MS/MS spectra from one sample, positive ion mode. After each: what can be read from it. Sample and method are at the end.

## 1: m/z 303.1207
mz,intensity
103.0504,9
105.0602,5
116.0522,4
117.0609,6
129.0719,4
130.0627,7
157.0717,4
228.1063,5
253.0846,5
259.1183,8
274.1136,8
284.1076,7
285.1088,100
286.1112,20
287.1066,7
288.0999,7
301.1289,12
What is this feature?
Best ion formula, uncertain: C15H20NaO5+. Confidence 0.61. Eluted at 601 s.
Fragment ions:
  285.1088 = C15H18NaO4+ loss of H2O

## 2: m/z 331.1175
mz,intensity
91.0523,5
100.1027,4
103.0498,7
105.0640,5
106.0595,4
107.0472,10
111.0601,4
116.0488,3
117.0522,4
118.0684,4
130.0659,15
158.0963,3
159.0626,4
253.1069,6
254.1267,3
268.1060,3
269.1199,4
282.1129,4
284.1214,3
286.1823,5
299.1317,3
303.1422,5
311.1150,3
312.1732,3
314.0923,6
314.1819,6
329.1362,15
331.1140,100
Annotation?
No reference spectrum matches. No formula scored well. Small ions: 117.0522 C5H9O3+, 105.0640 C3H9N2O2+. Eluted at 602 s.

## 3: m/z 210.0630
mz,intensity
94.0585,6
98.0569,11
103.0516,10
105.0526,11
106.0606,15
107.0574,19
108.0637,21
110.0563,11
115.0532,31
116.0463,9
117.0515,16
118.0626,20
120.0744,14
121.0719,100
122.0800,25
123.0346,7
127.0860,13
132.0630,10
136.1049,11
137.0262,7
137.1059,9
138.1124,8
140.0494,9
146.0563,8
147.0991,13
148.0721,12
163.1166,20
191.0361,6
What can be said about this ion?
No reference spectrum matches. No formula scored well. Small ions: 122.0800 C4H12NO3+, 108.0637 C3H10NO3+, 105.0526 C4H9O3+. Eluted at 569 s.

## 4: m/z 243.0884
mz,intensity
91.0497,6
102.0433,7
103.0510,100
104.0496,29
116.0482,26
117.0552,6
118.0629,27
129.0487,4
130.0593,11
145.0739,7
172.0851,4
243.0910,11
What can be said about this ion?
The ion is C12H11N4O2+. Eluted at 587 s.

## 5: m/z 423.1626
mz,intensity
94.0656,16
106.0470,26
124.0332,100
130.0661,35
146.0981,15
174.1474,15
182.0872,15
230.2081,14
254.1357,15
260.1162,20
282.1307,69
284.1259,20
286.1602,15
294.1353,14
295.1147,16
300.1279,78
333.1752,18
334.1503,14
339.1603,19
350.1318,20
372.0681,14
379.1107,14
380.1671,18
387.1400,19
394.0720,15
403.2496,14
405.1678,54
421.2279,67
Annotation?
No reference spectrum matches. No formula scored well. Losses from the precursor: 2 H2O to 387.1400. Small ions: 94.0656 C6H8N+. Eluted at 575 s.

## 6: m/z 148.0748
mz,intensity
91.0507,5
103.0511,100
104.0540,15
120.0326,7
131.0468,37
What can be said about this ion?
The ion is C9H10NO+. Some main peaks are unassigned, so the spectrum may be mixed. Eluted at 577 s.

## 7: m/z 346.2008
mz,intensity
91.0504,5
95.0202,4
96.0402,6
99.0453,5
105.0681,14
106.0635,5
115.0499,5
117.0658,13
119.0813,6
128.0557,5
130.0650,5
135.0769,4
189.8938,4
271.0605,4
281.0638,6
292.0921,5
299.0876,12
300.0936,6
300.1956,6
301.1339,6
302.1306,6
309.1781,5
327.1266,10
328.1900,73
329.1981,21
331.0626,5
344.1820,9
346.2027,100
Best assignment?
Best ion formula, uncertain: C20H28NO4+. Confidence 0.83. Eluted at 586 s.
Fragment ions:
  346.2027 = C20H28NO4+ (precursor)
  328.1900 = C20H26NO3+ loss of H2O
  300.1956 = C19H26NO2+ loss of CH2O2
  130.0650 = C9H8N+
  106.0635 = C7H8N+
  105.0681 = C8H9+
  99.0453 = C5H7O2+

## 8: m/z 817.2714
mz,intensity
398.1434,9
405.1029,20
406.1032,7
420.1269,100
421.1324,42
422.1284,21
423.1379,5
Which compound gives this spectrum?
Ion C32H46N10NaO10S2+, likely [2M+Na]+ of C16H23N5O5S; structure open. Likely class: Purine nucleosides. Another ion of the same compound would help confirm this. Confidence 0.77. Eluted at 598 s.

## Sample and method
Organism: Bacillus subtilis
Acquired on: micrOTOF-Q II
Study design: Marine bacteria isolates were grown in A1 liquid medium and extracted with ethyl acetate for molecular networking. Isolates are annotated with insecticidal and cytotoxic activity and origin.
Insecticidal activity class: A
Medium: A1 liquid medium
Method: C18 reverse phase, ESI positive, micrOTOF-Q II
Extract: ethyl acetate
Material: bacterial culture extract
Dataset: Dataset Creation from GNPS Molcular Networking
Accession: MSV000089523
